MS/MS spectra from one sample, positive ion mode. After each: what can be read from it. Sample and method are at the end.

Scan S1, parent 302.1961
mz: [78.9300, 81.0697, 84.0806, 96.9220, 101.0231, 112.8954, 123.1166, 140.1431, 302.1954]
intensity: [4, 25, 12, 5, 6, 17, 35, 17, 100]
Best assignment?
[M+H]+ of C15H27NO5; best candidate, uncertain: CC1(C)CC(OC(=O)CCC(=O)OCCO)CC(C)(C)N1. Class: Fatty Acyls. Estimated probability 0.53. Retention 1.5 min.
Candidates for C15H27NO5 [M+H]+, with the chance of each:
CC1(C)CC(OC(=O)CCC(=O)OCCO)CC(C)(C)N1: 0.53
other: 0.47

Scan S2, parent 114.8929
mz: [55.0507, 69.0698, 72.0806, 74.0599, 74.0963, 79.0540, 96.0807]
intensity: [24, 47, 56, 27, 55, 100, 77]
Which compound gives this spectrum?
No annotation. Retention 1.6 min.

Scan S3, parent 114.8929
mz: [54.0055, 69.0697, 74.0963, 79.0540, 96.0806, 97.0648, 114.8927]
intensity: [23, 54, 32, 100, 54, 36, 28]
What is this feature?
No confident match or formula. Retention 1.9 min.

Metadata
Instrument: Thermo Fusion
Run details: method: positive ion mode; run type: standard; material: metabolite standards
Dataset: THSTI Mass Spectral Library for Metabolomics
Tags: metabolomics, standards
Accession: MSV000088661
